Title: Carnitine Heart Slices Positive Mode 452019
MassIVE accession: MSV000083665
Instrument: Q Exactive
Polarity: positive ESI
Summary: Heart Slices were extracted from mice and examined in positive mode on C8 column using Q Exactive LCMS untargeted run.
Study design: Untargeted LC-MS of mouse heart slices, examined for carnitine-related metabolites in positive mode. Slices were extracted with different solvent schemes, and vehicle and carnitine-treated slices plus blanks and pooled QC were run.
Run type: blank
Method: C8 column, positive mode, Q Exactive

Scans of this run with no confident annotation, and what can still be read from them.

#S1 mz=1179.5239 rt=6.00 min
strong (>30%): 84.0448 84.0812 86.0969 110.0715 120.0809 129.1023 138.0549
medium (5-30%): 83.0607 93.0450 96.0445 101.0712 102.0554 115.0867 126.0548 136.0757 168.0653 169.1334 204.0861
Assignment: Low-mass fragments fit 120.0809 C8H10N+, 115.0867 C5H11N2O+, 110.0715 C5H8N3+, 102.0554 C4H8NO2+, 101.0712 C4H9N2O+, 93.0450 C5H5N2+, 86.0969 C5H12N+, 84.0812 C5H10N+, 84.0448 C4H6NO+, 83.0607 C4H7N2+. Possible markers: 120.0809 (phenylalanine immonium), 110.0715 (histidine immonium), 84.0812 (lysine or pipecolate immonium).

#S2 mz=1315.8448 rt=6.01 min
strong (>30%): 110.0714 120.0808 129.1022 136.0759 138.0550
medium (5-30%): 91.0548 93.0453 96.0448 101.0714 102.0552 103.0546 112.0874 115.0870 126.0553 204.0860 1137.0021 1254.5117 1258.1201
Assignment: Low-mass fragments fit 126.0553 C6H8NO2+, 120.0808 C8H10N+, 115.0870 C5H11N2O+, 110.0714 C5H8N3+, 103.0546 C8H7+, 102.0552 C4H8NO2+, 101.0714 C4H9N2O+, 96.0448 C5H6NO+, 93.0453 C5H5N2+, 91.0548 C7H7+. Possible markers: 120.0808 (phenylalanine immonium), 110.0714 (histidine immonium).

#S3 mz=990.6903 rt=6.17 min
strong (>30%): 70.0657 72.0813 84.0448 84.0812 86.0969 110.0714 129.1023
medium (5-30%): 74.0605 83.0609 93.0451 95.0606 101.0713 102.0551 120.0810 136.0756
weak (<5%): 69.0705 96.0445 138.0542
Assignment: Low-mass fragments fit 120.0810 C8H10N+, 110.0714 C5H8N3+, 102.0551 C4H8NO2+, 101.0713 C4H9N2O+, 95.0606 C5H7N2+, 93.0451 C5H5N2+, 86.0969 C5H12N+, 84.0812 C5H10N+, 84.0448 C4H6NO+, 83.0609 C4H7N2+, 74.0605 C3H8NO+, 72.0813 C4H10N+, 70.0657 C4H8N+. Possible markers: 120.0810 (phenylalanine immonium), 110.0714 (histidine immonium), 86.0969 (leucine or isoleucine immonium).

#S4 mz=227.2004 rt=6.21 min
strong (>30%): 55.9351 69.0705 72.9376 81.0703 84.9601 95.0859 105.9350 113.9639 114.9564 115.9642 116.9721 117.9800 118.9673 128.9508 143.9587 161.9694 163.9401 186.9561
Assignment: Ion formula probably C14H27O2+. This spectrum alone may not be enough to confirm it. Much of the strong signal is not assigned to this ion.

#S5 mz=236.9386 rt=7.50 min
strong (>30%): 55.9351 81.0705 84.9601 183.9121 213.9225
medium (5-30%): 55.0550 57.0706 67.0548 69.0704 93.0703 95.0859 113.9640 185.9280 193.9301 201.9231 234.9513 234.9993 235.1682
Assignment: Reads as inorganic or metal-containing ion. A better scan would help confirm this.
